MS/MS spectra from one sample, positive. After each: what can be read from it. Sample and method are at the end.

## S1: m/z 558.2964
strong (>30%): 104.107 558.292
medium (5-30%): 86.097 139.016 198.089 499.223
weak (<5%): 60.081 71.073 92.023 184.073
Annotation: By mass alone: 104.107 C5H14NO+, 86.097 C5H12N+. Often a marker: 104.107 (choline); isomers are possible. Ranked ion formulas (unconfirmed): C33H40N3O5+ (81% of fragment height). Observed at 202 s.

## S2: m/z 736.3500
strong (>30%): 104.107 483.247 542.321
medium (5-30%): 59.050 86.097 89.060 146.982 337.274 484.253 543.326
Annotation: By mass alone: 104.107 C5H14NO+, 89.060 C4H9O2+, 86.097 C5H12N+. Often a marker: 104.107 (choline); isomers are possible. Observed at 202 s.

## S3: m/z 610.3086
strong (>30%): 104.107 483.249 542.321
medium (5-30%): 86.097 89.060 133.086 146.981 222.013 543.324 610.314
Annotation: By mass alone: 133.086 C6H13O3+, 104.107 C5H14NO+, 89.060 C4H9O2+, 86.097 C5H12N+. Often a marker: 104.107 (choline); isomers are possible. Observed at 204 s.

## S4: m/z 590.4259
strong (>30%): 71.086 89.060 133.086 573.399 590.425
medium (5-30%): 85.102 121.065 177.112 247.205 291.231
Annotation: Peaks explained: 121.065 C8H9O+, 85.102 C6H13+, 71.086 C5H11+. [M+NH4]+ of C31H56O9; a weak lead is CCCCCCCCCc1ccc(OCCOCCOCCOCCOCCOCCOCCOCCO)cc1 or something close to it. Class: Phenol ethers. Estimated probability 0.52. Observed at 205 s.
Chance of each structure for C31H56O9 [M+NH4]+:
CCCCCCCCCc1ccc(OCCOCCOCCOCCOCCOCCOCCOCCO)cc1 (42%)
CCCCCCC(C)(C)c1ccc(OCCOCCOCCOCCOCCOCCOCCOCCO)cc1 (7%)
CCC(C)CCC(CC)c1ccc(OCCOCCOCCOCCOCCOCCOCCOCCO)cc1 (3%)
not listed (48%)

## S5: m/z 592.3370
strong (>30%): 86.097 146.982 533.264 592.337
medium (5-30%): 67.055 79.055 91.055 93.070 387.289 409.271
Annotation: Likely the lipid LPC 22:5 (C30H52NO7P, [M+Na]+). This scan alone may not settle the call. Estimated probability 0.76. Observed at 205 s.

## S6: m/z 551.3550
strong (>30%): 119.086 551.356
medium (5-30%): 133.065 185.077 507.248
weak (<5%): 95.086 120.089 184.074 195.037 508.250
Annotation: Best ion formula, uncertain: C29H52NaO8+. This ion alone may not settle the call. Estimated probability 0.72. Observed at 206 s.

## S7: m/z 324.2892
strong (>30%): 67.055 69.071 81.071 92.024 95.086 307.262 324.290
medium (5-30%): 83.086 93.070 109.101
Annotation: Assigned ions: 95.086 C7H11+, 81.071 C6H9+. Composition C20H38NO2+; not identified further. Estimated probability 1.00. Observed at 207 s.

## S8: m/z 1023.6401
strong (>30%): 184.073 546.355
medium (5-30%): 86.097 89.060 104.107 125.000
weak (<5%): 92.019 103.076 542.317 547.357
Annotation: By mass alone: 104.107 C5H14NO+, 89.060 C4H9O2+, 86.097 C5H12N+. Observed at 207 s.

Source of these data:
Organism: Homo sapiens
Acquired on: Q-Exactive MS
Study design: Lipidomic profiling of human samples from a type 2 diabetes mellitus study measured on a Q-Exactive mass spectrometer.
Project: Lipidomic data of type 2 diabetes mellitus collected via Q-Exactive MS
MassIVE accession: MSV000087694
